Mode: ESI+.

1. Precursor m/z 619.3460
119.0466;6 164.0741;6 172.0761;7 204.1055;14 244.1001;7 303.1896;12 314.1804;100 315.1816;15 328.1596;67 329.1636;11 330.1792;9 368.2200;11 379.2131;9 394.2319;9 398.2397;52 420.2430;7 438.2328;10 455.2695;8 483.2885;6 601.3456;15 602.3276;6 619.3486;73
Formula candidates: C33H51N2O7S+ (score 0.23, explains 84%). tR 110 s.

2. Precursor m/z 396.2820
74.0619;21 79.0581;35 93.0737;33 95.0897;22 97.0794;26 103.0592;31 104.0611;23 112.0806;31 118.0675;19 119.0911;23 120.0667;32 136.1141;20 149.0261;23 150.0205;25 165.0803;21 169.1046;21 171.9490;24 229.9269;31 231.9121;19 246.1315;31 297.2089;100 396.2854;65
Low-mass fragments fit 120.0667 C4H10NO3+. tR 105 s.

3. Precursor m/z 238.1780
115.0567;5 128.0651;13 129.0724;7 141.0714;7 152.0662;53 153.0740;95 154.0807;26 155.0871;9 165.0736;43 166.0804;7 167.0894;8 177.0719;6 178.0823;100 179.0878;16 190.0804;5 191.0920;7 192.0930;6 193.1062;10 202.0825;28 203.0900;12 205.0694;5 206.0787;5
Unassigned. tR 156 s.

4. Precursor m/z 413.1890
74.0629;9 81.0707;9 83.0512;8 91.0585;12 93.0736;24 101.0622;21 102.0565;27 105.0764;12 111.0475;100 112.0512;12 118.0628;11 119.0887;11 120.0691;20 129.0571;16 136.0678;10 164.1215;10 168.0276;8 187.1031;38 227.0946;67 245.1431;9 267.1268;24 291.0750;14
Low-mass fragments fit 81.0707 C6H9+. tR 77 s.

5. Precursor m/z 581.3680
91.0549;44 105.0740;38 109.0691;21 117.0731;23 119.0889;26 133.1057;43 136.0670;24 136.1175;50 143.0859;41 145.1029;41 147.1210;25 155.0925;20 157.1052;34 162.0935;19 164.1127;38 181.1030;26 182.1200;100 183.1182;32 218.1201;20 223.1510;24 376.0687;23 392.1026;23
Low-mass fragments fit 145.1029 C11H13+, 143.0859 C11H11+, 91.0549 C7H7+. tR 86 s.

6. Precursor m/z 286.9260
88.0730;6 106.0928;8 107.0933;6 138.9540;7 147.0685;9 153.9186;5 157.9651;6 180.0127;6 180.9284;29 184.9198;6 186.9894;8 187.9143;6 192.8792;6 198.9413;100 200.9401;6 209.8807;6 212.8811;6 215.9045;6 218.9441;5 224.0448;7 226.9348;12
Likely inorganic or metal-containing ion. tR 17 s.

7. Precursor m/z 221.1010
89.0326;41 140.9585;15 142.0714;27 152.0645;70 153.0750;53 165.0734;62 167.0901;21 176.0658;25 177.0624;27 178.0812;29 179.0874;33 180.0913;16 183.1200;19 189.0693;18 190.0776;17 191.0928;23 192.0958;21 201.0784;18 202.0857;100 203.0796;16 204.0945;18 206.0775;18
Not annotated. tR 158 s.

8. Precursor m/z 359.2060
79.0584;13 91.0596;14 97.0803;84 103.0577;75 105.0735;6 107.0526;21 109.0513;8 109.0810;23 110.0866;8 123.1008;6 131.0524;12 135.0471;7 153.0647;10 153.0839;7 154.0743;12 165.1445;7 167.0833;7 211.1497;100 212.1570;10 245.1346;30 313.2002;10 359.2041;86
Losses from the precursor: CH2O2 to 313.2002. tR 103 s.

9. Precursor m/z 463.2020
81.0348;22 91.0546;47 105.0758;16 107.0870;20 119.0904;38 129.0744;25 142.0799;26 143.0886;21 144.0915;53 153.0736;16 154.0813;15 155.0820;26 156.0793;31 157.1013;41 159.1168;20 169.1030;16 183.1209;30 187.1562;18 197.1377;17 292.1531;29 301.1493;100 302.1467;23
Low-mass fragments fit 169.1030 C13H13+, 107.0870 C8H11+, 91.0546 C7H7+, 81.0348 C5H5O+. tR 132 s.

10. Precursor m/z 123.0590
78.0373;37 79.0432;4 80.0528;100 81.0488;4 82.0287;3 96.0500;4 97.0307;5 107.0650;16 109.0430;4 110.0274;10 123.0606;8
Losses from the precursor: HNCO to 80.0528, CH3NO to 78.0373. tR 49 s.

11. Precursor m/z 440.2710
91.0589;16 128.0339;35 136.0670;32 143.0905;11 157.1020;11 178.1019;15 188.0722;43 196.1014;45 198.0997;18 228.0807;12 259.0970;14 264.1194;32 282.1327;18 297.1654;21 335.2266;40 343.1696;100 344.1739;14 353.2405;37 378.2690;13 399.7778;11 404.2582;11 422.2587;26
Losses from the precursor: H2O to 422.2587. Low-mass fragments fit 157.1020 C12H13+. tR 74 s.

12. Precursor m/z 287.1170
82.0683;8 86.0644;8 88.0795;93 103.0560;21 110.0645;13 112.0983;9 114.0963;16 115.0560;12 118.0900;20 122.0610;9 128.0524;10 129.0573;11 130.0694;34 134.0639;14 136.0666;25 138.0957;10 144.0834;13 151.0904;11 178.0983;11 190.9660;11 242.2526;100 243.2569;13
Low-mass fragments fit 122.0610 C7H8NO+. tR 54 s.

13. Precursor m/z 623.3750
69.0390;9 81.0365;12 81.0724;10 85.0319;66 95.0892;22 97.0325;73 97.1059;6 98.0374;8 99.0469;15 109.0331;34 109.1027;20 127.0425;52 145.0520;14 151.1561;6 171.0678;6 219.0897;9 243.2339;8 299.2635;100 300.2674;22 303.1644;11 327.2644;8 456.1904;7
Low-mass fragments fit 171.0678 C9H7N4+, 145.0520 C7H5N4+, 109.1027 C8H13+. tR 176 s.

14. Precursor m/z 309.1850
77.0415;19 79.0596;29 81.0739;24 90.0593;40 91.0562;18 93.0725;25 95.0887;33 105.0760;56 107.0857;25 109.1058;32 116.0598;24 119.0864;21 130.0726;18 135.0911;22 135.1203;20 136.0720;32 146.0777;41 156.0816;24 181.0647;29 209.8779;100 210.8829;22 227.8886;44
Low-mass fragments fit 119.0864 C9H11+, 107.0857 C8H11+. tR 74 s.

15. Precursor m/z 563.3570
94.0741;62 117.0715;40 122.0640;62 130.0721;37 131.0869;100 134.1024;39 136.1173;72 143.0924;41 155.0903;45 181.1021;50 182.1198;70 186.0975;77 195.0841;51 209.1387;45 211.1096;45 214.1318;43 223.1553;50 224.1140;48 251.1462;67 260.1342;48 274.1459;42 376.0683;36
Low-mass fragments fit 131.0869 C10H11+. tR 94 s.

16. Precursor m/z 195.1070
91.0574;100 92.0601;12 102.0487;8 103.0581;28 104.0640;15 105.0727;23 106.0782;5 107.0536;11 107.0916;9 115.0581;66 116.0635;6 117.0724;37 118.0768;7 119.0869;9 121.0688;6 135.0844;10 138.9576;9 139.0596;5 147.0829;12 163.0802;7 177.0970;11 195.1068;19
Losses from the precursor: H2O to 177.0970. tR 133 s.

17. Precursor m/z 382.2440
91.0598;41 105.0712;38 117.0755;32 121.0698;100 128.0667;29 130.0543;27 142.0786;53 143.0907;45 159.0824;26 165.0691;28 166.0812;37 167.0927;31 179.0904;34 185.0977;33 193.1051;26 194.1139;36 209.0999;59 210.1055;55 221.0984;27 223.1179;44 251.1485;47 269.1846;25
Low-mass fragments fit 105.0712 C8H9+. tR 161 s.

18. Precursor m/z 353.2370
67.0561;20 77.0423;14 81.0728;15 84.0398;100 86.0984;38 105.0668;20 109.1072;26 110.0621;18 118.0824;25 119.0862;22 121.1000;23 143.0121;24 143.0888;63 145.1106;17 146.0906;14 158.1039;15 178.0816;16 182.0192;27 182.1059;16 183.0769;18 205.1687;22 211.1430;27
Low-mass fragments fit 119.0862 C9H11+, 105.0668 C3H9N2O2+. tR 106 s.

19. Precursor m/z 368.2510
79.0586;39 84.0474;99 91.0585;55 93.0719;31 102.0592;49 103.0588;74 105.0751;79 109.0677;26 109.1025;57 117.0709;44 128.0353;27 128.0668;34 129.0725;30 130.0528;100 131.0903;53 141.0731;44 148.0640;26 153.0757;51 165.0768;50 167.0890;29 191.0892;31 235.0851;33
Low-mass fragments fit 128.0353 C5H6NO3+, 117.0709 C9H9+, 109.1025 C8H13+. tR 116 s.

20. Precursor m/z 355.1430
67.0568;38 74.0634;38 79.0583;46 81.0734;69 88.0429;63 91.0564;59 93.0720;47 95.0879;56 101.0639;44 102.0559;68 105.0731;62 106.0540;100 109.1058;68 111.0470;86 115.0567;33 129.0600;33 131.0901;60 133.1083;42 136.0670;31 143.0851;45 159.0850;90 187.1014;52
Low-mass fragments fit 102.0559 C4H8NO2+. tR 69 s.

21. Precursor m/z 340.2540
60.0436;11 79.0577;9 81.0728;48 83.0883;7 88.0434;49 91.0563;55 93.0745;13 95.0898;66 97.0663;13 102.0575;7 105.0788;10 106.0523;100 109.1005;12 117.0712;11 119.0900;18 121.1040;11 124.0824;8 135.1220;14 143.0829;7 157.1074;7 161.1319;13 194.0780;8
Low-mass fragments fit 117.0712 C9H9+. tR 135 s.

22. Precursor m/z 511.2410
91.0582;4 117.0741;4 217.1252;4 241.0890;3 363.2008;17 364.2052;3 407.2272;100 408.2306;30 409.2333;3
Formula candidates: C27H35N4O4S+ (score 0.09, explains 85%). tR 157 s.

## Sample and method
Organism: Bacillus velezensis and Gaeumannomyces graminis
Mass spectrometer: Xevo G2 Q-Tof
Preparation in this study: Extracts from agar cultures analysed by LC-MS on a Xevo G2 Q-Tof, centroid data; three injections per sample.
This injection: setting: interaction zone; treatment: co-culture with G. graminis
Project: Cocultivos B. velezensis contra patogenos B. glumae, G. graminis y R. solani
Tags: coculture
MassIVE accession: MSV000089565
